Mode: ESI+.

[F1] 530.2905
91.055: I = 6 = C7H7+; 95.083: I = 5; 107.088: I = 5; 121.102: I = 9 = C9H13+; 147.123: I = 7; 149.133: I = 5 = C11H17+; 184.074: I = 100; 356.297: I = 7 = C24H38NO+; 364.297: I = 6; 387.291: I = 62 = C25H39O3+; 388.293: I = 11; 389.270: I = 11 = C24H37O4+; 471.245: I = 8; 484.252: I = 7
What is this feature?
Ion formula probably C26H45NO8P+. RT = 7.0 min

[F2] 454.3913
83.085: I = 2 = C6H11+; 85.029: I = 47 = C4H5O2+; 86.033: I = 2; 93.070: I = 2; 121.066: I = 2 = C8H9O+; 121.102: I = 2 = C9H13+; 144.101: I = 11; 184.075: I = 6; 255.161: I = 3 = C14H23O4+; 269.175: I = 2 = C15H25O4+; 275.274: I = 3 = C20H35+; 293.287: I = 3; 297.204: I = 4; 395.320: I = 7; 454.390: I = 100 = precursor
Best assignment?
Tentatively the lipid CAR 20:1 (C27H52NO4, [M]+). RT = 8.2 min

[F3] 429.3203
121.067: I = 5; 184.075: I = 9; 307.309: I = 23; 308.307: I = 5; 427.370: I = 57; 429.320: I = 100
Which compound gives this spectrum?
Ion formula probably C24H45O6+. A better scan would help confirm this. RT = 7.8 min

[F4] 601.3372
98.985: I = 5 = H4O4P+; 155.010: I = 13 = C3H8O5P+; 173.022: I = 3; 184.073: I = 3; 261.036: I = 3; 267.269: I = 3; 335.073: I = 3; 341.306: I = 100 = C21H41O3+; 342.310: I = 23; 343.312: I = 3
What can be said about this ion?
Likely the lipid LPI 18:0 (C27H53O12P, [M+H]+). RT = 7.3 min

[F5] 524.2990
81.071: I = 4; 97.102: I = 3; 120.967: I = 12; 121.101: I = 7 = C9H13+; 135.118: I = 5 = C10H15+; 164.008: I = 13; 184.074: I = 21; 265.254: I = 4; 339.290: I = 100 = C21H39O3+; 340.294: I = 22; 341.296: I = 4; 352.285: I = 4 = C21H38NO3+; 363.290: I = 34 = C23H39O3+; 364.295: I = 6; 385.271: I = 5 = C18H42O6P+; 387.291: I = 6; 483.249: I = 18; 521.341: I = 3
Best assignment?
Ion C24H47NO9P+, likely [M+H]+ of C24H46NO9P; structure open. RT = 6.9 min

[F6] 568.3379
86.097: I = 9 = C5H12N+; 121.101: I = 3; 124.999: I = 4; 146.982: I = 100 = C2H5NaO4P+; 147.984: I = 3; 164.993: I = 4 = C2H7NaO5P+; 184.073: I = 98; 185.077: I = 3; 240.101: I = 3; 363.290: I = 64 = C23H39O3+; 364.294: I = 20; 385.272: I = 12; 386.274: I = 3; 509.264: I = 78 = C25H43NaO7P+; 510.269: I = 27; 511.276: I = 5; 565.329: I = 3; 568.338: I = 33
What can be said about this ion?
Ion formula probably C28H52NNaO7P+. Likely class: Glycerophospholipids. RT = 6.9 min

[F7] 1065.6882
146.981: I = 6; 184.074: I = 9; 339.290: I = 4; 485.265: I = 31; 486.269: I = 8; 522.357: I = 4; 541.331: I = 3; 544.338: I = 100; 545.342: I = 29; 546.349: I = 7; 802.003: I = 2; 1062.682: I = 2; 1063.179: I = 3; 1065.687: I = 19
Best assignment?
Composition C52H104N2NaO14P2+; not identified further. Much of the strong signal is not assigned to this ion. RT = 7.1 min

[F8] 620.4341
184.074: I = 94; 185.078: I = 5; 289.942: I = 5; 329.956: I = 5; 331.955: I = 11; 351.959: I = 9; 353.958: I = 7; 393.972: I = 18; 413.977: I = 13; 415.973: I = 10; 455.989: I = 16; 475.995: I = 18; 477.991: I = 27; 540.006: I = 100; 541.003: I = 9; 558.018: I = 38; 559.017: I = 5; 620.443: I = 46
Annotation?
Ion C32H63NO8P+, likely [M+H]+ of C32H62NO8P; structure open. RT = 8.1 min

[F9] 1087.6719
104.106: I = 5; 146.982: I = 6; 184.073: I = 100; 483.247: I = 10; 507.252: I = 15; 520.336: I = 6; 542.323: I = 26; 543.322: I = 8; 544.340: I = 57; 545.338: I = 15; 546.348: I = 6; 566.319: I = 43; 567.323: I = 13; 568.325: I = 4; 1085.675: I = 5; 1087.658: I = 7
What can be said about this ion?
Ion formula probably C56H101N2O14P2+. Another ion of the same compound would help confirm this. Much of the strong signal is not assigned to this ion. RT = 6.8 min

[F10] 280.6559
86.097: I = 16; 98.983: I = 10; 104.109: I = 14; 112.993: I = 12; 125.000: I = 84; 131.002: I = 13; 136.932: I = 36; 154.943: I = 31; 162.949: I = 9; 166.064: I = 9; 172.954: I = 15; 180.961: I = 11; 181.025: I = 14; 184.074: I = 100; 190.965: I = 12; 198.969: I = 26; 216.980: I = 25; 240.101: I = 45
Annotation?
Reads as inorganic or metal-containing ion. A better scan would help confirm this. RT = 7.1 min

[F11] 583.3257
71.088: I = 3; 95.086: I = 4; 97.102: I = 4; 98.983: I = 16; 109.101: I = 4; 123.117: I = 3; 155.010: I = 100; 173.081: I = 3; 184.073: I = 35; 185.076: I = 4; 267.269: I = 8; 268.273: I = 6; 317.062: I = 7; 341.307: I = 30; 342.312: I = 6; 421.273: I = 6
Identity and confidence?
Formula candidates: C32H48NaO8+, score 0.17. RT = 7.3 min

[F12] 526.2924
88.039: I = 9 = C3H6NO2+; 98.983: I = 7; 155.010: I = 11; 173.021: I = 14 = C3H10O6P+; 184.073: I = 15; 185.990: I = 6; 247.244: I = 6 = C18H31+; 265.251: I = 10; 339.291: I = 100 = C21H39O3+; 340.293: I = 18; 341.295: I = 5; 352.286: I = 12 = C21H38NO3+; 353.286: I = 7 = C25H37O+; 387.289: I = 16 = C25H39O3+; 483.249: I = 16 = C25H40O7P+; 484.250: I = 5; 492.349: I = 6; 524.271: I = 16
Best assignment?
Tentatively the lipid LPE 22:6 (C27H44NO7P, [M+H]+). A better scan would help confirm this. RT = 7.0 min

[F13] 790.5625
125.001: I = 3; 146.981: I = 14; 184.074: I = 100; 185.077: I = 5; 307.298: I = 2; 587.549: I = 2; 605.553: I = 5 = C39H73O4+; 606.560: I = 4; 733.516: I = 13; 734.514: I = 7; 772.555: I = 3; 790.566: I = 9 = precursor
What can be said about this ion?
Ion C42H81NO10P+, likely [M+H]+ of C42H80NO10P; structure open. A better scan would help confirm this. RT = 9.1 min

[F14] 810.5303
124.999: I = 4; 146.983: I = 7 = C2H5NaO4P+; 184.074: I = 100; 185.077: I = 5; 208.000: I = 5; 605.551: I = 4; 627.464: I = 10; 628.431: I = 4; 628.474: I = 4; 629.482: I = 5; 751.454: I = 9 = C39H69NaO10P+; 752.456: I = 3; 753.469: I = 4; 807.504: I = 3; 810.535: I = 15 = precursor
Annotation?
Ion formula probably C42H78NNaO10P+. Another ion of the same compound would help confirm this. RT = 9.4 min

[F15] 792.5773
146.983: I = 3; 184.074: I = 100; 185.078: I = 10; 605.550: I = 6 = C39H73O4+; 606.558: I = 3; 634.443: I = 2; 733.510: I = 3; 774.565: I = 3; 792.580: I = 12 = precursor
Identity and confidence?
Ion C42H83NO10P+, likely [M+H]+ of C42H82NO10P; structure open. RT = 8.2 min

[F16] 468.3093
184.074: I = 9; 296.294: I = 11 = C19H38NO+; 327.289: I = 100 = C20H39O3+; 328.293: I = 21; 335.305: I = 72; 336.310: I = 10; 449.376: I = 8
Annotation?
Composition C22H47NO7P+; not identified further. A better scan would help confirm this. RT = 7.3 min

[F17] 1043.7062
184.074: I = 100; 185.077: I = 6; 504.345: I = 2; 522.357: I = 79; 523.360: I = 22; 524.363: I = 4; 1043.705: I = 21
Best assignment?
Composition C52H105N2O14P2+; not identified further. RT = 7.1 min

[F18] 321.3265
110.084: I = 5; 137.108: I = 7 = C8H13N2+; 319.308: I = 11; 321.328: I = 100 = precursor
Best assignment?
Ion formula probably C21H41N2+. RT = 7.8 min.
Ranked candidates for C21H40N2 [M+H]+: 2-[(Z)-octadec-9-enyl]-4,5-dihydro-1H-imidazole, CCCCCCCCC=CCCCCCCCCC1=NCCN1, p=0.07 | 2-hexadecan-8-yl-4,5-dimethyl-1H-imidazole, CCCCCCCCC(CCCCCCC)c1nc(C)c(C)[nH]1, p=0.04 | none of these, p=0.89

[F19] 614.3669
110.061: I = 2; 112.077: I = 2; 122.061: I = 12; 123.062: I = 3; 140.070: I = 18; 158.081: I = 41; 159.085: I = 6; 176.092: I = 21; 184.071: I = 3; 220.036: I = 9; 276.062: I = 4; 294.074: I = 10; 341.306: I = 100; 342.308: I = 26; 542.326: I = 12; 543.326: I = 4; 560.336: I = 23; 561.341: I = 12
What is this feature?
Neutral losses: 3 H2O to 560.336. By mass alone: 122.061 C7H8NO+. RT = 7.5 min

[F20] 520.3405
86.096: I = 4; 104.107: I = 10 = C5H14NO+; 125.000: I = 6 = C2H6O4P+; 146.982: I = 13; 184.074: I = 100; 185.077: I = 6; 313.274: I = 11 = C19H37O3+; 314.277: I = 2; 339.288: I = 5 = C21H39O3+; 459.248: I = 7; 460.253: I = 3; 518.321: I = 3; 520.336: I = 9 = precursor
Identity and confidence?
Tentatively the lipid LPC 18:2 (C26H50NO7P, [M+H]+). RT = 6.9 min

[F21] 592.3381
86.097: I = 6 = C5H12N+; 91.055: I = 2; 104.107: I = 3; 105.071: I = 2; 131.086: I = 3; 146.982: I = 100 = C2H5NaO4P+; 147.986: I = 3; 164.992: I = 4; 184.075: I = 3; 240.102: I = 4; 387.290: I = 53; 388.294: I = 13; 409.272: I = 20; 410.276: I = 6; 533.264: I = 64 = C27H43NaO7P+; 534.267: I = 18; 535.272: I = 5; 592.338: I = 26 = precursor
Best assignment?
Likely the lipid LPC 22:5 (C30H52NO7P, [M+Na]+). RT = 6.9 min

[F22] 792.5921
86.097: I = 3; 146.982: I = 13; 184.074: I = 100; 185.077: I = 7; 307.301: I = 7 = C21H39O+; 341.309: I = 3; 437.197: I = 3; 535.441: I = 8; 536.434: I = 3; 605.549: I = 19 = C39H73O4+; 606.558: I = 5 = C35H77NO4P+; 617.516: I = 3; 618.514: I = 4; 733.515: I = 20 = C43H74O7P+; 734.522: I = 10 = C43H75O7P+•; 735.511: I = 4; 790.566: I = 5; 792.594: I = 20 = precursor
Identity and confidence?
Ion C46H83NO7P+, likely [M+H]+ of C46H82NO7P; structure open. A better scan would help confirm this. RT = 8.6 min

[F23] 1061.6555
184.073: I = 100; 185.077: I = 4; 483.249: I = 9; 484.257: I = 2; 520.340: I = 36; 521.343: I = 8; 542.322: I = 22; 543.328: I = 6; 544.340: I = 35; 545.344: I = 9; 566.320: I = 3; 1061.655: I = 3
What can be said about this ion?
Ion formula probably C52H100N2NaO14P2+. RT = 6.7 min

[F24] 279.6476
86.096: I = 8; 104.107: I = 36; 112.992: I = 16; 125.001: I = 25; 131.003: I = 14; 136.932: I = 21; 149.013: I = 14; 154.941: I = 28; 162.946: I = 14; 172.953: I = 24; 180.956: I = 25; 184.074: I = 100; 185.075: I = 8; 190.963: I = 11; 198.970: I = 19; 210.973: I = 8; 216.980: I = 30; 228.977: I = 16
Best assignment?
Reads as inorganic or metal-containing ion. A better scan would help confirm this. RT = 6.8 min

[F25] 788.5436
125.001: I = 7 = C2H6O4P+; 146.982: I = 8; 184.075: I = 100; 185.079: I = 10; 307.301: I = 2; 341.299: I = 2; 587.543: I = 2; 605.553: I = 13 = C39H73O4+; 606.563: I = 4; 609.526: I = 3; 733.516: I = 11; 734.527: I = 3; 788.546: I = 3 = precursor
Identity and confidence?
Likely the lipid PS 36:2 (C42H78NO10P, [M+H]+). RT = 8.9 min

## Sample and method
Source given for the study: food metagenome
Acquired on: maXis
Preparation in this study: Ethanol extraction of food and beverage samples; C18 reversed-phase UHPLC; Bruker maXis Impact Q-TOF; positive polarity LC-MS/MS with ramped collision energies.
Extract: ethanol
Method: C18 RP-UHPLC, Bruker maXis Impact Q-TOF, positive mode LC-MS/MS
Material: food and beverage
Data set: Global Foodomics dataset 3500
Accession: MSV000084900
